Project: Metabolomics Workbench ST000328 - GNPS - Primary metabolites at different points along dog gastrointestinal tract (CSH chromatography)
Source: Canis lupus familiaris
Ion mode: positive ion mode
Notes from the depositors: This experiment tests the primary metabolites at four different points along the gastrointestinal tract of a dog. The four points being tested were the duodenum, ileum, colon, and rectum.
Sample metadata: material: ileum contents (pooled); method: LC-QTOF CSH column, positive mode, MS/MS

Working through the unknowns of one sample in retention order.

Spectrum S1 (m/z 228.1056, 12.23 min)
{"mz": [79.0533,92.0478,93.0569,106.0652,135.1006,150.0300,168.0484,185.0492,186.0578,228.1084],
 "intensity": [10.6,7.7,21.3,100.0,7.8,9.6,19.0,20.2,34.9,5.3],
 "ion": ["C6H7+","","C6H7N+•","C7H8N+","","","","C8H11NO2S+•","C8H12NO2S+ (loss of C3H6)",""]}
Assignment: C11H18NO2S+; most likely C11H17NO2S as [M+H]+. No structure assigned. Confidence 0.73.
Chance of each structure for C11H17NO2S [M+H]+: N-(2-propan-2-ylsulfonylethyl)aniline, CC(C)S(=O)(=O)CCNc1ccccc1: 12%; other: 88%

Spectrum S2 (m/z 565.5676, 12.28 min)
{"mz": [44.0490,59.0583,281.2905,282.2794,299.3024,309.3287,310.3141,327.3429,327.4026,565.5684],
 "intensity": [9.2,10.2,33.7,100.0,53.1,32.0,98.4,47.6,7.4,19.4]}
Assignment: Best ion formula, uncertain: C36H73N2O2+. This spectrum alone may not be enough to confirm it. Some main peaks are unassigned, so the spectrum may be mixed.

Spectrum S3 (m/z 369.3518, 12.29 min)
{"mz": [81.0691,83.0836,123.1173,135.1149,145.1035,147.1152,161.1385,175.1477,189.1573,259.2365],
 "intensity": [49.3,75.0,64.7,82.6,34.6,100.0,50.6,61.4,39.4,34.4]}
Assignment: Best ion formula, uncertain: C27H45+. Some main peaks are unassigned, so the spectrum may be mixed.

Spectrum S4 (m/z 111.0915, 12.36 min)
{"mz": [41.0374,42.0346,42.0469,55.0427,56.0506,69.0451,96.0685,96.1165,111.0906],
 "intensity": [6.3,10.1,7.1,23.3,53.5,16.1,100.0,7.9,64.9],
 "ion": ["C3H5+ (loss of C3H6N2)","C2H4N+ (loss of C4H7N)","","","","C3H5N2+ (loss of C3H6)","","","C6H11N2+ (precursor)"]}
Assignment: The ion is C6H11N2+. This scan alone may not settle the call. Confidence 0.93.

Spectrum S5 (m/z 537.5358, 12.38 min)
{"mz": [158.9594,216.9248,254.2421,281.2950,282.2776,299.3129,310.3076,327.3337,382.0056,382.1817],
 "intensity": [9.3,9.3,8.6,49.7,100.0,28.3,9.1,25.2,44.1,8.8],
 "ion": ["","","","C18H37N2+","C18H36NO+","","","","",""]}
Assignment: C34H69N2O2+; most likely C34H68N2O2 as [M+H]+. No structure assigned. Confidence 0.72.
Chance of each structure for C34H68N2O2 [M+H]+: N-[2-(hexadecanoylamino)ethyl]hexadecanamide, CCCCCCCCCCCCCCCC(=O)NCCNC(=O)CCCCCCCCCCCCCCC: 32%; CCCCCCCCCCCCCC(=O)N(CC)CCN(CC)C(=O)CCCCCCCCCCCCC: 14%; 2-hexyl-N-[2-(2-hexyldecanoylamino)ethyl]decanamide, CCCCCCCCC(CCCCCC)C(=O)NCCNC(=O)C(CCCCCC)CCCCCCCC: 8%; other: 46%

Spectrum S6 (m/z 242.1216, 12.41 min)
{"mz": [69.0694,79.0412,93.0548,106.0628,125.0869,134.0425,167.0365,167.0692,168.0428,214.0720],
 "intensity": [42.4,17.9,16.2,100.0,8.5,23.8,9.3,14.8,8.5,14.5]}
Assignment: Best ion formula, uncertain: C12H20NO2S+. This scan alone may not settle the call. Some main peaks are unassigned, so the spectrum may be mixed.

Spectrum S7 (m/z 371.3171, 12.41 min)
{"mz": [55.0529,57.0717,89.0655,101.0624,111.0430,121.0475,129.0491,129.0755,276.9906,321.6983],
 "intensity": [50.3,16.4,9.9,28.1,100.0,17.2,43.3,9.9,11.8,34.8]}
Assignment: The ion is C22H43O4+. Some main peaks are unassigned, so the spectrum may be mixed.

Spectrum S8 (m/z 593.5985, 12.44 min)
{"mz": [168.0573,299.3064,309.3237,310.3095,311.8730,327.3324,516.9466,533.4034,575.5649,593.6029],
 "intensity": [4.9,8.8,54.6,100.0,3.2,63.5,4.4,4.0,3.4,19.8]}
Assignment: The ion is C38H77N2O2+. This scan alone may not settle the call.

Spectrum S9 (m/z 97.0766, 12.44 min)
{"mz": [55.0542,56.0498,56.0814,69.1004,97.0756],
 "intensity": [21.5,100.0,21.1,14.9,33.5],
 "ion": ["C4H7+ (loss of CH2N2)","C3H6N+ (loss of C2H3N)","","","C5H9N2+ (precursor)"]}
Assignment: Best ion formula, uncertain: C5H9N2+. Confidence 0.65.

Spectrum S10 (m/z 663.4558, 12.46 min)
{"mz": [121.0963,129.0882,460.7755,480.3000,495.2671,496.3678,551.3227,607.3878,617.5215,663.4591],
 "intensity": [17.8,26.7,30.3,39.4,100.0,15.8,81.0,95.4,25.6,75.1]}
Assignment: Precursor loses C4H8 to 607.3878. Fragments with one fitting formula: 121.0963 C4H13N2O2+.

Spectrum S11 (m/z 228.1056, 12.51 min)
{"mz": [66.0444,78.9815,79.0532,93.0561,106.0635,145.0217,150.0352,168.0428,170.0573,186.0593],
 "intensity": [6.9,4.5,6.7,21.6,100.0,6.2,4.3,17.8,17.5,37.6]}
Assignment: Best ion formula, uncertain: C11H18NO2S+. This spectrum alone may not be enough to confirm it. Some main peaks are unassigned, so the spectrum may be mixed.

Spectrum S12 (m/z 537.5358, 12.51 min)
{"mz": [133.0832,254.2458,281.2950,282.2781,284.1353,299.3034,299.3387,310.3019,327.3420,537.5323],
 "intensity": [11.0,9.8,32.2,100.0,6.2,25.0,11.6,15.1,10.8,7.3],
 "ion": ["","C16H32NO+","C18H37N2+","C18H36NO+","","C18H39N2O+","","","","C34H69N2O2+ (precursor)"]}
Assignment: Best ion formula, uncertain: C34H69N2O2+. This scan alone may not settle the call. Confidence 0.79.
Chance of each structure for C34H68N2O2 [M+H]+: N-[2-(hexadecanoylamino)ethyl]hexadecanamide, CCCCCCCCCCCCCCCC(=O)NCCNC(=O)CCCCCCCCCCCCCCC: 24%; other: 76%

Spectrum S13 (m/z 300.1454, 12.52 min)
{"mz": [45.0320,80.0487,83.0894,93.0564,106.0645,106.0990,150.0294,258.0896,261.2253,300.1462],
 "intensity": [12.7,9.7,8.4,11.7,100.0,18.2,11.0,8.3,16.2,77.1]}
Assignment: Candidate ion formulas, none certain: C14H22NO6+ (score 0.08, explains 27%). Fragments with one fitting formula: 150.0294 C6H4N3O2+, 106.0645 C7H8N+, 80.0487 C5H6N+.

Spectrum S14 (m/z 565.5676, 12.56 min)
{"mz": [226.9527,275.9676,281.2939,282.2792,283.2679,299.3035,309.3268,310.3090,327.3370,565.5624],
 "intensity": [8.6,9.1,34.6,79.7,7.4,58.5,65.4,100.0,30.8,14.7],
 "ion": ["","","C18H37N2+","C18H36NO+","","C18H39N2O+","","C20H40NO+","C20H43N2O+","C36H73N2O2+ (precursor)"]}
Assignment: Likely N-[2-(hexadecanoylamino)ethyl]octadecanamide, CCCCCCCCCCCCCCCCCC(=O)NCCNC(=O)CCCCCCCCCCCCCCC or a close isomer (C36H72N2O2, [M+H]+). Confidence 0.71.
Chance of each structure for C36H72N2O2 [M+H]+: N-[2-(hexadecanoylamino)ethyl]octadecanamide, CCCCCCCCCCCCCCCCCC(=O)NCCNC(=O)CCCCCCCCCCCCCCC: 71%; other: 29%

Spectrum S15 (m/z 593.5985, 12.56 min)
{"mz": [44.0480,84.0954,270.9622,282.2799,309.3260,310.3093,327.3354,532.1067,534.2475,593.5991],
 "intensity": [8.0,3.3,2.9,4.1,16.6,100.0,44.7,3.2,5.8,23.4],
 "ion": ["","","","","C20H41N2+","C20H40NO+","C20H43N2O+","","","C38H77N2O2+ (precursor)"]}
Assignment: [M+H]+ of C38H76N2O2; a weak lead is CCCCCCCCCCCCCCCCCC(=O)NCCNC(=O)CCCCCCCCCCCCCCCCC or something close to it. Class: Fatty Acyls. This scan alone may not settle the call. Confidence 0.61.
Chance of each structure for C38H76N2O2 [M+H]+: CCCCCCCCCCCCCCCCCC(=O)NCCNC(=O)CCCCCCCCCCCCCCCCC: 61%; other: 39%

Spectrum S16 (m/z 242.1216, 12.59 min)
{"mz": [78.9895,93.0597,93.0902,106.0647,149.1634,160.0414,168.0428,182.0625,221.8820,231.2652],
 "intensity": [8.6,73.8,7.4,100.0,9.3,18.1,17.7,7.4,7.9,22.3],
 "ion": ["","","","C7H8N+","","C6H10NO2S+ (loss of C6H10)","","C9H12NOS+ (loss of C3H8O)","",""]}
Assignment: C12H20NO2S+; most likely C12H19NO2S as [M+H]+. No structure assigned. Confidence 0.88.

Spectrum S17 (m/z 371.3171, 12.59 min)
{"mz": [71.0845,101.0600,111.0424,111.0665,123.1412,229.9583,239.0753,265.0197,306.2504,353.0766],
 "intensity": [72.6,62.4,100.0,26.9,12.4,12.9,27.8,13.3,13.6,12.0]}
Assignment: The ion is C22H43O4+. Some main peaks are unassigned, so the spectrum may be mixed.

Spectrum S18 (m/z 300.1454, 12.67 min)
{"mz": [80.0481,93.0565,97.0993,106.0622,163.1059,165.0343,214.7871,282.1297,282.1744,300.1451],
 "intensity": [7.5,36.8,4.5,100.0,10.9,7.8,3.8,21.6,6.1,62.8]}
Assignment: Candidate ion formulas, none certain: C14H22NO6+ (score 0.19, explains 33%).

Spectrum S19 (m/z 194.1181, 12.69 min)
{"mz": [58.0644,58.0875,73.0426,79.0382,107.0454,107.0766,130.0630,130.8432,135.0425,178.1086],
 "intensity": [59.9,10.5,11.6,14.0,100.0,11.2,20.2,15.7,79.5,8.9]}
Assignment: The ion is C11H16NO2+. This scan alone may not settle the call. Some main peaks are unassigned, so the spectrum may be mixed.

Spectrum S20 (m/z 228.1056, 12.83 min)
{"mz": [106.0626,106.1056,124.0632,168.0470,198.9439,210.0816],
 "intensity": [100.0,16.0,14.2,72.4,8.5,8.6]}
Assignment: Best ion formula, uncertain: C11H18NO2S+. This scan alone may not settle the call. Some main peaks are unassigned, so the spectrum may be mixed.

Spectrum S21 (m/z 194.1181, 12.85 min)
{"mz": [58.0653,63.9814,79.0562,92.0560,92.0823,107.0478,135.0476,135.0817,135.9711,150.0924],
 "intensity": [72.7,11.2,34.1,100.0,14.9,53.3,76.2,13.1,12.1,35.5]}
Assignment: C11H16NO2+; most likely C11H15NO2 as [M+H]+. No structure assigned. Some main peaks are unassigned, so the spectrum may be mixed.

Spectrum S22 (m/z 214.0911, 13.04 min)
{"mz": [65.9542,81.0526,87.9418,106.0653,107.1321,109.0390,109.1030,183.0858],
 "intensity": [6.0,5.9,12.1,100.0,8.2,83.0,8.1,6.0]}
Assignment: Fragments with one fitting formula: 109.0390 C5H5N2O+, 106.0653 C7H8N+.

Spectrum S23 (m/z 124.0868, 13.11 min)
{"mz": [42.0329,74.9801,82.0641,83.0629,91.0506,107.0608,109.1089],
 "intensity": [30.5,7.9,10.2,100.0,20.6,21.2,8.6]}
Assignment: The ion is C6H10N3+. This scan alone may not settle the call. Some main peaks are unassigned, so the spectrum may be mixed.

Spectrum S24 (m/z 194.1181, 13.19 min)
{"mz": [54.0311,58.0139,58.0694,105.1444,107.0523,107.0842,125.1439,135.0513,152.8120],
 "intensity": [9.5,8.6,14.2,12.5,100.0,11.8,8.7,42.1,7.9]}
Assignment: Best ion formula, uncertain: C11H16NO2+. Some main peaks are unassigned, so the spectrum may be mixed.

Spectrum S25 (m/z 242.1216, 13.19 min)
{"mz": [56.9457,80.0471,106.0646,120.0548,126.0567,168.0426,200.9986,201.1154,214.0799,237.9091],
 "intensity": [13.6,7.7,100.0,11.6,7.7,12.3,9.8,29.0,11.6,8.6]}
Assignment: Fragments with one fitting formula: 106.0646 C7H8N+.

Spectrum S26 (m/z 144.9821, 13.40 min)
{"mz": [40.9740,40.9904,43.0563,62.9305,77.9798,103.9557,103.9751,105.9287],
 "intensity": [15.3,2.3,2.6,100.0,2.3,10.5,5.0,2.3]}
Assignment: Likely inorganic or metal-containing ion. This scan alone may not settle the call. Confidence 0.78.

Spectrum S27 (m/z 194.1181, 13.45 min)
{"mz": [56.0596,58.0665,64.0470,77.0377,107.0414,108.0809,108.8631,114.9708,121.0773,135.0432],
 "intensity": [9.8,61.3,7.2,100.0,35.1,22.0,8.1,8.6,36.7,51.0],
 "ion": ["","","","C6H5+","","C7H10N+ (loss of C4H6O2)","","","","C8H7O2+ (loss of C3H9N)"]}
Assignment: C11H16NO2+; most likely C11H15NO2 as [M+H]+. No structure assigned. Confidence 0.86.
Chance of each structure for C11H15NO2 [M+H]+: 3,4-Methylenedioxy-N-methylamphetamine (MDMA), CNC(C)Cc1ccc2c(c1)OCO2: 33%; 1,3-Benzodioxolylbutanamine, CCC(N)Cc1ccc2c(c1)OCO2: 18%; other: 49%

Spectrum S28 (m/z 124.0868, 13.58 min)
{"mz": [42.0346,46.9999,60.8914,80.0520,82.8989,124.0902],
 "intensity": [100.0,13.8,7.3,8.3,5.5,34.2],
 "ion": ["C2H4N+ (loss of C4H6N2)","","","","",""]}
Assignment: C6H10N3+; most likely C6H9N3 as [M+H]+. No structure assigned. This scan alone may not settle the call. Confidence 0.87.
Chance of each structure for C6H9N3 [M+H]+: 2,4,6-trimethyl-1,3,5-triazine, Cc1nc(C)nc(C)n1: 13%; Cyanomethine, Cc1cc(N)nc(C)n1: 7%; 2,5-dimethylpyrimidin-4-amine, Cc1ncc(C)c(N)n1: 3%; other: 77%

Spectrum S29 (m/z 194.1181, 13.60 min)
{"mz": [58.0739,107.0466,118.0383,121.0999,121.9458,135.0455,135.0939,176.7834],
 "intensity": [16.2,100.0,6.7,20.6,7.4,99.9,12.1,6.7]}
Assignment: Best ion formula, uncertain: C11H16NO2+. Some main peaks are unassigned, so the spectrum may be mixed.

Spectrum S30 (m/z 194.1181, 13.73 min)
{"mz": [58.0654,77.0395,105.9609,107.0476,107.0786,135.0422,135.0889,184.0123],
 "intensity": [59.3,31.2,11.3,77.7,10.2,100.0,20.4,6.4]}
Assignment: The ion is C11H16NO2+. This scan alone may not settle the call. Some main peaks are unassigned, so the spectrum may be mixed.

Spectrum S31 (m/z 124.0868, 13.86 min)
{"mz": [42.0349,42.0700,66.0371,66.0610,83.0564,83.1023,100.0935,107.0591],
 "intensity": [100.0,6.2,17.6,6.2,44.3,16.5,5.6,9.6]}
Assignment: The ion is C6H10N3+. This scan alone may not settle the call.

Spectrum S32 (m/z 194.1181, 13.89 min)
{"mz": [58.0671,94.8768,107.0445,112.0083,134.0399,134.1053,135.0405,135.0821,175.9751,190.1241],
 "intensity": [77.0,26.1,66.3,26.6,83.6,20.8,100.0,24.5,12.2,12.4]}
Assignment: The ion is C11H16NO2+. Some main peaks are unassigned, so the spectrum may be mixed.

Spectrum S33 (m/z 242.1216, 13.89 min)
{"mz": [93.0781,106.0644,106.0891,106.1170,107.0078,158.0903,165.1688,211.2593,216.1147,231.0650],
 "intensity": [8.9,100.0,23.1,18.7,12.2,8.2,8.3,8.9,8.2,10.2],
 "ion": ["","C7H8N+","","","","","","","",""]}
Assignment: C12H20NO2S+; most likely C12H19NO2S as [M+H]+. No structure assigned. Class: Benzene and substituted derivatives. Confidence 0.70.

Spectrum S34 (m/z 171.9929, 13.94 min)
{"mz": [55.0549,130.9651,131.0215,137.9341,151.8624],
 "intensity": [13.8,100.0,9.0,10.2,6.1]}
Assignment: Likely inorganic or metal-containing ion. Confidence 0.65.
